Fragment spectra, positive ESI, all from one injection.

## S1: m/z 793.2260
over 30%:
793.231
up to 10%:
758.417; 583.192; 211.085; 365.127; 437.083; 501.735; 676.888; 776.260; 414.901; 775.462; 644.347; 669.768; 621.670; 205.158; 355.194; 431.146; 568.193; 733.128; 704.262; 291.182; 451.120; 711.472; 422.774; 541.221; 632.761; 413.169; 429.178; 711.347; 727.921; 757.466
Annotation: Ion formula probably C38H42NaO17+. This ion alone may not settle the call. It comes off at 430 s.

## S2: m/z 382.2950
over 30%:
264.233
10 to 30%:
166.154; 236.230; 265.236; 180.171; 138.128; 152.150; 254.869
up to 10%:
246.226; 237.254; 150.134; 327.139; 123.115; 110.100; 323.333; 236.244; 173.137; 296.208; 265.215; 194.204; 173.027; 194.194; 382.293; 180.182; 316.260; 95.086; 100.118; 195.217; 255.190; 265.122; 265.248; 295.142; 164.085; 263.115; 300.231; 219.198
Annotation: Ion formula probably C22H40NO4+. Confidence 0.74. It comes off at 606 s.
Assigned peaks: m/z 382.293 C22H40NO4+ (precursor); m/z 265.215 C17H29O2+; m/z 264.233 C17H30NO+; m/z 138.128 C9H16N+; m/z 123.115 C9H15+; m/z 95.086 C7H11+

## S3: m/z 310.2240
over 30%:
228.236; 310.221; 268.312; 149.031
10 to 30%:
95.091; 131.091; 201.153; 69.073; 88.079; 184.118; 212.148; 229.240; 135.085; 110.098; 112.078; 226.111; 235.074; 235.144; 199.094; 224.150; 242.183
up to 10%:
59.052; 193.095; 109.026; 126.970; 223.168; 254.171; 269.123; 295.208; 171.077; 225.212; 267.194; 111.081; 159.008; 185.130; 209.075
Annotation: Ion formula probably C14H32NO6+. The call may need more than this one scan. It comes off at 703 s.

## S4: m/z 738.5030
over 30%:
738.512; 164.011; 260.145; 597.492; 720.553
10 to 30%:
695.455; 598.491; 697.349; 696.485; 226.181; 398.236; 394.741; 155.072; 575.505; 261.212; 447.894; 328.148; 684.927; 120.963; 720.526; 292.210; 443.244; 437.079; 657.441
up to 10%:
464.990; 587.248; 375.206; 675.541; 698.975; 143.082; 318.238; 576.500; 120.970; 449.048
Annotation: Ion formula probably C39H74NNaO8P+. Confidence 0.57. It comes off at 738 s.
Assigned peaks: m/z 738.512 C39H74NNaO8P+ (precursor); m/z 657.441 C34H67NaO8P+ (C5H7N lost); m/z 318.238 C18H33NNaO2+; m/z 292.210 C14H30NO5+; m/z 226.181 C13H24NO2+

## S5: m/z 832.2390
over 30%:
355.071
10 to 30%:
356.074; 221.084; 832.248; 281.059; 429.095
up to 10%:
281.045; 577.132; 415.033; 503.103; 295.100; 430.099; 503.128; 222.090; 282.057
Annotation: Likely siloxane background ion. A better scan would help confirm this. Confidence 0.93. It comes off at 991 s.

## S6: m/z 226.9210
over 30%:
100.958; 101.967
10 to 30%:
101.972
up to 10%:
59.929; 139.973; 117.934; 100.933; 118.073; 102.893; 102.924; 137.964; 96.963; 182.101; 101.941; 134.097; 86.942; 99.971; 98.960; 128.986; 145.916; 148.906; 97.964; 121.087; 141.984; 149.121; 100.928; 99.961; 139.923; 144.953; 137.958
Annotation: Likely inorganic or metal-containing ion. Confidence 0.65. It comes off at 994 s.

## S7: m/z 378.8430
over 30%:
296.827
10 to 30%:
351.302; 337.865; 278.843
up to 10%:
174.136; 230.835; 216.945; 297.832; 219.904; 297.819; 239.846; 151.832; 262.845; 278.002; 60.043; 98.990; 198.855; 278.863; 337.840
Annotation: Likely inorganic or metal-containing ion. Confidence 0.65. It comes off at 996 s.

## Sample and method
Source given for the study: cover crops
Preparation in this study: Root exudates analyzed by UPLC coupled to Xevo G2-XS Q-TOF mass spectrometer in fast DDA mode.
Material: root exudate
Project: CoverCrop RootExudates LCMS/MS DDA
